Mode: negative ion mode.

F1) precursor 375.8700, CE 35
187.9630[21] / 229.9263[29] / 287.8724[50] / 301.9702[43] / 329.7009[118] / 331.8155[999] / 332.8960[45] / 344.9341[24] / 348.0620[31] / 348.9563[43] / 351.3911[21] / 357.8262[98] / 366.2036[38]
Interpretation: Reads as inorganic or metal-containing ion. Observed at 105.5 min.

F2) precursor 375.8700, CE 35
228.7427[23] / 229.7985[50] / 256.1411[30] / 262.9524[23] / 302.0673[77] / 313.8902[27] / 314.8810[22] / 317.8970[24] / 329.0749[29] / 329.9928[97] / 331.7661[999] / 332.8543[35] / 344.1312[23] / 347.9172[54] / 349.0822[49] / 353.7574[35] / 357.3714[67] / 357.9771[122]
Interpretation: Reads as inorganic or metal-containing ion. Observed at 105.6 min.

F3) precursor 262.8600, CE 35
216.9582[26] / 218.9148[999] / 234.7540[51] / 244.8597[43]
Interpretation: Reads as inorganic or metal-containing ion. Observed at 105.6 min.

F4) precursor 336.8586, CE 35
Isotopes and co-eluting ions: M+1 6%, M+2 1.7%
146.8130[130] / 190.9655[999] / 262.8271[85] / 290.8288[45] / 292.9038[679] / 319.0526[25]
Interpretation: Reads as inorganic or metal-containing ion. Observed at 105.6 min.

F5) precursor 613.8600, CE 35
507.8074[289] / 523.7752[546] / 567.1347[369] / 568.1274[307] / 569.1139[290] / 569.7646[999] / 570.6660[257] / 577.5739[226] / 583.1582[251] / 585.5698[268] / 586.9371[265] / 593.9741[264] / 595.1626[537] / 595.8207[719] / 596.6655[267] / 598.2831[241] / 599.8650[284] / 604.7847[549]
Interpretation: Reads as inorganic or metal-containing ion. The spectrum may be mixed. Observed at 105.6 min.

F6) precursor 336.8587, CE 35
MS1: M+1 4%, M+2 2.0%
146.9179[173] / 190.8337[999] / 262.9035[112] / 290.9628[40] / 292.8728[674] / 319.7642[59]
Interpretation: Reads as inorganic or metal-containing ion. Observed at 105.7 min.

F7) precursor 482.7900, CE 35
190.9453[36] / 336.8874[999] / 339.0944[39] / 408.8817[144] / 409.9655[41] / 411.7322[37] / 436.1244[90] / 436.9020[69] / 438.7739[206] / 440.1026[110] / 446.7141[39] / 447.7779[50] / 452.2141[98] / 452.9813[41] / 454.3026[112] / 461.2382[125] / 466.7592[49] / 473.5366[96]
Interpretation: Reads as inorganic or metal-containing ion. The spectrum may be mixed. Observed at 105.7 min.

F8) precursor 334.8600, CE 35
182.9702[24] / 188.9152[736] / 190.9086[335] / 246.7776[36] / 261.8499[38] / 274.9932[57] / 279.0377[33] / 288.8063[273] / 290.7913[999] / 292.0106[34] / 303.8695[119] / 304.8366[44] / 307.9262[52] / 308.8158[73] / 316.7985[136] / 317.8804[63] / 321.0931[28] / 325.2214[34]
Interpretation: Reads as inorganic or metal-containing ion. Observed at 105.7 min.

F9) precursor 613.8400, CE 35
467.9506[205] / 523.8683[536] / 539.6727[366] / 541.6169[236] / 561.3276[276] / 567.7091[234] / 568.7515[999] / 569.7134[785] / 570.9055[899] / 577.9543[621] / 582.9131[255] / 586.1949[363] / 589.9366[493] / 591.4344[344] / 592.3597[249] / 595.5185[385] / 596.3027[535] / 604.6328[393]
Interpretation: Reads as inorganic or metal-containing ion. Observed at 105.7 min.

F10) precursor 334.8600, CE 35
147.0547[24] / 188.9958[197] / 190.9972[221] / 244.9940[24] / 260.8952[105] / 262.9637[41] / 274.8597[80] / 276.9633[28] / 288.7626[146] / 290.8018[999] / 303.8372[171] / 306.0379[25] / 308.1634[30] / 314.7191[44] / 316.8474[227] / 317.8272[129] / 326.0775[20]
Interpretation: Reads as inorganic or metal-containing ion. Observed at 105.7 min.

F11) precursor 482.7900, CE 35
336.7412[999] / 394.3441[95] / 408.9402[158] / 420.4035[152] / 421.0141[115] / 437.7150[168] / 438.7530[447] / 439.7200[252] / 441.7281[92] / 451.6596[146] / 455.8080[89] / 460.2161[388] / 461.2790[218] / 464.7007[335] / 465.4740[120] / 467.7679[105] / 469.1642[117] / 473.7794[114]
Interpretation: Reads as inorganic or metal-containing ion. Observed at 105.7 min.

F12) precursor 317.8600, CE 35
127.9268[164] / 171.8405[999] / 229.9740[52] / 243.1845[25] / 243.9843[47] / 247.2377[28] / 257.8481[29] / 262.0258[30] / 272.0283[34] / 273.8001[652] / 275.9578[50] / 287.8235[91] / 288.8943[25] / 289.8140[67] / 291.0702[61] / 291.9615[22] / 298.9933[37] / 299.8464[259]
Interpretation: Reads as inorganic or metal-containing ion. Observed at 105.8 min.

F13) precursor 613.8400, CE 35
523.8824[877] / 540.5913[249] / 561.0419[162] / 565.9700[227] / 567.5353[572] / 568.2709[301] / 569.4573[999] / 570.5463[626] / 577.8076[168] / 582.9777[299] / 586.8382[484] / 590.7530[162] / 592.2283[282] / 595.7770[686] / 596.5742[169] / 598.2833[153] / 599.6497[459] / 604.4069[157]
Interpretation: Reads as inorganic or metal-containing ion. Observed at 105.8 min.

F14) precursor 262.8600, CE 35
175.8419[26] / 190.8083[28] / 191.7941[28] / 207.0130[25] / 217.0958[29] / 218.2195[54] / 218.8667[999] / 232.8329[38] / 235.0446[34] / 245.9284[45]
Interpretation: Reads as inorganic or metal-containing ion. Observed at 105.8 min.

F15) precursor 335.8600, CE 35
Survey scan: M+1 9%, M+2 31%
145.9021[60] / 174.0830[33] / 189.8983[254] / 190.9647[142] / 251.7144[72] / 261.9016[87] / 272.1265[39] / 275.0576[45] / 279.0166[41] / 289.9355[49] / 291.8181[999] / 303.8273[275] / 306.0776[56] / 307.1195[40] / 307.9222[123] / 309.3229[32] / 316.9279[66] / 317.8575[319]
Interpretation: Reads as inorganic or metal-containing ion. Observed at 105.8 min.

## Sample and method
Listed for the study as a whole: food metagenome, blank sample
Acquired on: LTQ-FT (Thermo Fisher Scientific)
Sample: food: Natto; organism: food metagenome
Project: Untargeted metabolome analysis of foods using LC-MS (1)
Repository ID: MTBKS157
